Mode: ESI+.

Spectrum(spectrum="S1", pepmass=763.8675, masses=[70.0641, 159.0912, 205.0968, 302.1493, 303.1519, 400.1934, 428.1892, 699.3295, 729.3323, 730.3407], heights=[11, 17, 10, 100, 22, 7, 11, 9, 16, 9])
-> Small ions: 159.0912 C10H11N2+, 70.0641 C4H8N+. Commonly read as 159.0912 (tryptophan immonium), though other structures fit. No formula scored well. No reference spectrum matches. tR 4.0 min.

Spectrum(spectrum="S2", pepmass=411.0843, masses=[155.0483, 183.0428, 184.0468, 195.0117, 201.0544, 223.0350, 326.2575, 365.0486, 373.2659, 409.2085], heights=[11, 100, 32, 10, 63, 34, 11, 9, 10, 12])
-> Tentatively Pamoic acid, O=C(O)c1cc2ccccc2c(Cc2c(O)c(C(=O)O)cc3ccccc23)c1O (C23H16O6, [M+Na]+). Likely class: Naphthalenes. tR 5.6 min.
Assigned peaks: m/z 155.0483 C11H7O+; m/z 183.0428 C12H7O2+; m/z 201.0544 C12H9O3+; m/z 223.0350 C12H8NaO3+
Chance of each structure for C23H16O6 [M+Na]+: Pamoic acid, O=C(O)c1cc2ccccc2c(Cc2c(O)c(C(=O)O)cc3ccccc23)c1O 0.64; other 0.36

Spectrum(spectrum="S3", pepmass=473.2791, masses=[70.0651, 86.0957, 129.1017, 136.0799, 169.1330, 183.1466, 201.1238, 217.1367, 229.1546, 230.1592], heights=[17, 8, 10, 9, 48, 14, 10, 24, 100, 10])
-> Small ions: 86.0957 C5H12N+, 70.0651 C4H8N+. Commonly read as 70.0651 (proline immonium), though other structures fit. No formula scored well. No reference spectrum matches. tR 3.4 min.

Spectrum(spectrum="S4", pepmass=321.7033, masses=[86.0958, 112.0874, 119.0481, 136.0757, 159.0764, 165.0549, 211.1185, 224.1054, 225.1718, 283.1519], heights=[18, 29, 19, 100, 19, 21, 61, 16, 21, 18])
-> Small ions: 86.0958 C5H12N+. Commonly read as 86.0958 (leucine or isoleucine immonium), though other structures fit. No formula scored well. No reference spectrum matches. tR 2.5 min.

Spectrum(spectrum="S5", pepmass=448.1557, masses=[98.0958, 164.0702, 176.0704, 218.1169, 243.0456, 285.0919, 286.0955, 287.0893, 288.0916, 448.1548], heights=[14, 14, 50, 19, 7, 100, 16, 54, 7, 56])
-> [M+H]+ of C23H27Cl2N3O2, probably Aripiprazole, O=C1CCc2ccc(OCCCCN3CCN(c4cccc(Cl)c4Cl)CC3)cc2N1. Likely class: Diazinanes. tR 4.6 min.
Assigned peaks: m/z 98.0958 C6H12N+; m/z 164.0702 C9H10NO2+ from *Oc1ccc2c(c1)NC(=O)CC2; m/z 176.0704 C10H10NO2+ from *COc1ccc2c(c1)NC(=O)CC2; m/z 218.1169 C13H16NO2+ from *CCCCOc1ccc2c(c1)NC(=O)CC2; m/z 243.0456 C11H13Cl2N2+ from *CN1CCN(c2cccc(Cl)c2Cl)CC1; m/z 285.0919 C14H19Cl2N2+ from *CCCCN1CCN(c2cccc(Cl)c2Cl)CC1; m/z 448.1548 C23H28Cl2N3O2+ precursor
Chance of each structure for C23H27Cl2N3O2 [M+H]+: Aripiprazole, O=C1CCc2ccc(OCCCCN3CCN(c4cccc(Cl)c4Cl)CC3)cc2N1 0.89; other 0.11

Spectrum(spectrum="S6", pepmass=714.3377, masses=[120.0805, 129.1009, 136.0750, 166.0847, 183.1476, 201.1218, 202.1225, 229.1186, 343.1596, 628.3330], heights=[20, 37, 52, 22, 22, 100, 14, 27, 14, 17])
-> Precursor loses C3H2O3 to 628.3330. Small ions: 120.0805 C8H10N+. Commonly read as 120.0805 (phenylalanine immonium), though other structures fit. No formula scored well. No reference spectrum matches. tR 3.5 min.

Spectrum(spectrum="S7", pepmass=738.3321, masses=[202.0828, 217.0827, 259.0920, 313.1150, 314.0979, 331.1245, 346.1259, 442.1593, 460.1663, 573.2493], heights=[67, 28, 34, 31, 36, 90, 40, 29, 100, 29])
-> No formula scored well. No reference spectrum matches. tR 3.3 min.

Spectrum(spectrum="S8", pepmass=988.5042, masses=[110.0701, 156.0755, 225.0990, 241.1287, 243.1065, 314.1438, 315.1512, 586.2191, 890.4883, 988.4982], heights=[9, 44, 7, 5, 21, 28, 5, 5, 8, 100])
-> Small ions: 156.0755 C6H10N3O2+, 110.0701 C5H8N3+. Commonly read as 110.0701 (histidine immonium), though other structures fit. No formula scored well. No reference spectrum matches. tR 4.8 min.

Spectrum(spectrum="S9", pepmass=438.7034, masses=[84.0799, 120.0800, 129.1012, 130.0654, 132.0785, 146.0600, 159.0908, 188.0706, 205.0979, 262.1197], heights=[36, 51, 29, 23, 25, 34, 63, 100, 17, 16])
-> Small ions: 159.0908 C10H11N2+, 130.0654 C9H8N+, 120.0800 C8H10N+, 84.0799 C5H10N+. Commonly read as 159.0908 (tryptophan immonium), 130.0654 (indole methylene), 120.0800 (phenylalanine immonium), though other structures fit. No formula scored well. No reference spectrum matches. tR 3.2 min.

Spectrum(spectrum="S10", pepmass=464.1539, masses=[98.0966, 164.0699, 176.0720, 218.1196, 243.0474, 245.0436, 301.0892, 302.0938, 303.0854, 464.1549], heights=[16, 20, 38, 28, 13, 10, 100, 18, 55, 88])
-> Small ions: 98.0966 C6H12N+. No formula scored well. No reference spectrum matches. tR 4.2 min.

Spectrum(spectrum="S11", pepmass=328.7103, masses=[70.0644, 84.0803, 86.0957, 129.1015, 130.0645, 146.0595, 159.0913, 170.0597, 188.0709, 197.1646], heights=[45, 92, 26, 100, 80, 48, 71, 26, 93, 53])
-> Small ions: 86.0957 C5H12N+, 84.0803 C5H10N+, 70.0644 C4H8N+. Commonly read as 86.0957 (leucine or isoleucine immonium), 84.0803 (lysine or pipecolate immonium), 70.0644 (proline immonium), though other structures fit. No formula scored well. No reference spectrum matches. tR 3.6 min.

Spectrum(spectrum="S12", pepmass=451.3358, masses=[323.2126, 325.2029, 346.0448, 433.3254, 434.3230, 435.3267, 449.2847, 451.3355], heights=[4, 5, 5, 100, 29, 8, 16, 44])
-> Precursor loses H2O to 433.3254. Formula candidates: C22H47N2O7+ 0.20. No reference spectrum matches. tR 7.9 min.

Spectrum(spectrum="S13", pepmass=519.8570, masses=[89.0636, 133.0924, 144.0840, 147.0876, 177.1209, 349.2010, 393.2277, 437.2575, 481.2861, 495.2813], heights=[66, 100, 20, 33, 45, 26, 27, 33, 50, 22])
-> No formula scored well. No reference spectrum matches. tR 6.2 min.

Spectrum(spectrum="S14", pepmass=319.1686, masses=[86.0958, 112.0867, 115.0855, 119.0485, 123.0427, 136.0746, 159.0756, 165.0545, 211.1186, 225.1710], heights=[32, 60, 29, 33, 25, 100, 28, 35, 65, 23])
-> Small ions: 159.0756 C6H11N2O3+, 115.0855 C5H11N2O+, 86.0958 C5H12N+. Commonly read as 86.0958 (leucine or isoleucine immonium), though other structures fit. No formula scored well. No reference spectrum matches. tR 2.5 min.

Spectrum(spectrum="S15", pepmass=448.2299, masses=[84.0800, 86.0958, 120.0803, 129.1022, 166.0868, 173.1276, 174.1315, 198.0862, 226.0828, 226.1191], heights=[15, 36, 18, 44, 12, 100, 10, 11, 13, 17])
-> Small ions: 129.1022 C6H13N2O+, 120.0803 C8H10N+, 86.0958 C5H12N+, 84.0800 C5H10N+. Commonly read as 120.0803 (phenylalanine immonium), 86.0958 (leucine or isoleucine immonium), though other structures fit. No formula scored well. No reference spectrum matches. tR 2.8 min.

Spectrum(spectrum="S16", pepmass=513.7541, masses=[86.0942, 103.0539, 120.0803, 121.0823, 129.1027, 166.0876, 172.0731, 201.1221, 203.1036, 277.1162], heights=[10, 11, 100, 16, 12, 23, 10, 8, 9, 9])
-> Small ions: 129.1027 C6H13N2O+, 120.0803 C8H10N+, 103.0539 C8H7+. Commonly read as 120.0803 (phenylalanine immonium), though other structures fit. No formula scored well. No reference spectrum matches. tR 3.1 min.

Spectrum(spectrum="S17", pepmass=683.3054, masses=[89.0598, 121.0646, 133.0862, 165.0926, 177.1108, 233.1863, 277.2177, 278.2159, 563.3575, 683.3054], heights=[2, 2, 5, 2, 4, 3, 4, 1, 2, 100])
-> Small ions: 133.0862 C6H13O3+, 121.0646 C8H9O+, 89.0598 C4H9O2+. Commonly read as 133.0862 (polyethylene glycol unit), 89.0598 (polyethylene glycol unit), though other structures fit. No formula scored well. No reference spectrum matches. tR 6.2 min.

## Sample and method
Organism or sample type: Homo sapiens
MS platform: maXis
Study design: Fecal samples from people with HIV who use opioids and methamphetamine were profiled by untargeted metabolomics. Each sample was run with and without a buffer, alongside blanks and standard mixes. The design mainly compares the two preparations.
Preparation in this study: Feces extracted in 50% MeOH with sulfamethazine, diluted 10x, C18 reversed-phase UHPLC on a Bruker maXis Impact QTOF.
Material: feces
Treatment: no buffer
Extract: 50% methanol
Method: C18 RP-UHPLC, Bruker maXis Impact
Clinical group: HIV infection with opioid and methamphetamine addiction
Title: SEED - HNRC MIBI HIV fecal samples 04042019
Tags: CMI, SEED, HIV, fecal, Human
